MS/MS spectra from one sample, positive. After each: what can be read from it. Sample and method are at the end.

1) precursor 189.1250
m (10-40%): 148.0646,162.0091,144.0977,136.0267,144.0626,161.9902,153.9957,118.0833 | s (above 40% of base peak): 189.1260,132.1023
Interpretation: Composition C8H17N2O3+; not identified further. A better scan would help confirm this. Much of the strong signal is not assigned to this ion. RT 0.6 min.

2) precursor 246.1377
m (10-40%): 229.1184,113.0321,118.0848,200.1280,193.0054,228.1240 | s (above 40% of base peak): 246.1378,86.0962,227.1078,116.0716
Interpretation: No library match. No confident formula. Fragments with one fitting formula: 86.0962 C5H12N+. Commonly read as 86.0962 (leucine or isoleucine immonium), though other structures fit. RT 0.6 min.

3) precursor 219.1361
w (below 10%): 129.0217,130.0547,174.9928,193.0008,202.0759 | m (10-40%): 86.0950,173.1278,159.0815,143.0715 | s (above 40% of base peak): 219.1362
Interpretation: Composition C9H19N2O4+; not identified further. A better scan would help confirm this. RT 0.6 min.

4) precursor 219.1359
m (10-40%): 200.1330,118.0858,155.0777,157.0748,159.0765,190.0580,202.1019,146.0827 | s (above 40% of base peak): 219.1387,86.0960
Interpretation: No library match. No confident formula. Fragments with one fitting formula: 118.0858 C5H12NO2+, 86.0960 C5H12N+. Commonly read as 86.0960 (leucine or isoleucine immonium), though other structures fit. RT 0.6 min.

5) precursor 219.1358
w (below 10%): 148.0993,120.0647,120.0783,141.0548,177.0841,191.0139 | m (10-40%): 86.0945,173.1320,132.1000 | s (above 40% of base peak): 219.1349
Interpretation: Composition C9H19N2O4+; not identified further. A better scan would help confirm this. RT 0.6 min.

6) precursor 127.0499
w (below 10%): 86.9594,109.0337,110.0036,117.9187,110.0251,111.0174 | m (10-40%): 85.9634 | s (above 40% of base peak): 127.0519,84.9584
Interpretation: Tentative composition C5H7N2O2+. A better scan would help confirm this. RT 0.7 min.

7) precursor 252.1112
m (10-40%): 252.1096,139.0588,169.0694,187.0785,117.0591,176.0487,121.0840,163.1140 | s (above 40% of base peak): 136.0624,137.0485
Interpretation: C10H14N5O3+; most likely C10H13N5O3 as [M+H]+. No structure assigned. A better scan would help confirm this. RT 0.7 min.
Fragment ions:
- 252.1096 C10H14N5O3+ (precursor)
- 136.0624 C5H6N5+
Possible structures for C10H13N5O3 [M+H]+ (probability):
- cordycepin, Nc1ncnc2c1ncn2C1OC(CO)CC1O 0.09
- Deoxyadenosine, Nc1ncnc2c1ncn2C1CC(O)C(CO)O1 0.03
- 5'-deoxyadenosine, CC1OC(n2cnc3c(N)ncnc32)C(O)C1O 0.03
- none of these 0.85

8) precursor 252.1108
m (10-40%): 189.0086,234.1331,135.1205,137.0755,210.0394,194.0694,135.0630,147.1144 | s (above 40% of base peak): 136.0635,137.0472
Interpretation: C10H14N5O3+; most likely C10H13N5O3 as [M+H]+. No structure assigned. A better scan would help confirm this. RT 0.7 min.
Fragment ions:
- 137.0472 C5H5N4O+
Possible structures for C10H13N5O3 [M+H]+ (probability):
- cordycepin, Nc1ncnc2c1ncn2C1OC(CO)CC1O 0.15
- Deoxyadenosine, Nc1ncnc2c1ncn2C1CC(O)C(CO)O1 0.10
- Oxetanocin A, Nc1ncnc2c1ncn2C1OC(CO)C1CO 0.05
- 5'-deoxyadenosine, CC1OC(n2cnc3c(N)ncnc32)C(O)C1O 0.03
- none of these 0.67

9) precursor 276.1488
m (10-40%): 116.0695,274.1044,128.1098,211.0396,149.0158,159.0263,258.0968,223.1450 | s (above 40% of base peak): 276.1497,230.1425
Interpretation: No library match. No confident formula. Precursor loses CH2O2 to 230.1425. Fragments with one fitting formula: 116.0695 C5H10NO2+. RT 0.7 min.

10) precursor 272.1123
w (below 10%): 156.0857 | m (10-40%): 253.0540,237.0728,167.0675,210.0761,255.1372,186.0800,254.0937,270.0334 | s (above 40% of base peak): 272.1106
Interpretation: Tentative composition C10H19NNaO6+. Another ion of the same compound would help confirm this. RT 0.7 min.

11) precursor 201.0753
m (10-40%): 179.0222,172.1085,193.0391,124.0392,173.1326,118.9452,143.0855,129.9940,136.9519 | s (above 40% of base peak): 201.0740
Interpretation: Tentative composition C7H14NaO5+. Another ion of the same compound would help confirm this. Much of the strong signal is not assigned to this ion. RT 0.7 min.

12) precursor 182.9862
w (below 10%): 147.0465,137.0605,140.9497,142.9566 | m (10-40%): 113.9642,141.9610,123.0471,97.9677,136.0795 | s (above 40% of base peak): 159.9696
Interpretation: Reads as inorganic or metal-containing ion. RT 0.8 min.

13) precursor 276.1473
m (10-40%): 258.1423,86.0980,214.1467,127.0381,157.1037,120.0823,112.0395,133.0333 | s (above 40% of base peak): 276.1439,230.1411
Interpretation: Tentative composition C12H22NO6+. A better scan would help confirm this. RT 0.8 min.

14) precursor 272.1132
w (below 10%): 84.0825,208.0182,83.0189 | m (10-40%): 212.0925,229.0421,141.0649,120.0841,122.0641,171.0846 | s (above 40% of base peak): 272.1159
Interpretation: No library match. No confident formula. Precursor loses C2H4O2 to 212.0925. Fragments with one fitting formula: 84.0825 C5H10N+. Commonly read as 84.0825 (lysine or pipecolate immonium), though other structures fit. RT 0.8 min.

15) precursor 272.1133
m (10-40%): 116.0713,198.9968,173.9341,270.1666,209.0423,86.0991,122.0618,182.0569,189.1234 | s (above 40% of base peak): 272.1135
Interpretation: Tentative composition C10H19NNaO6+. Another ion of the same compound would help confirm this. RT 0.8 min.

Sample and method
Species: Mus musculus
Instrument: maXis
Material: feces
Antibiotics: none
Extract: ethanol-water (9:1)
Method: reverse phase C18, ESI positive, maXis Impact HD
Health: CD8KO
Time: 11 months
Strain: C57Bl/6
Genotype: Cd8a knockout
Treatment: normal chow diet
Title: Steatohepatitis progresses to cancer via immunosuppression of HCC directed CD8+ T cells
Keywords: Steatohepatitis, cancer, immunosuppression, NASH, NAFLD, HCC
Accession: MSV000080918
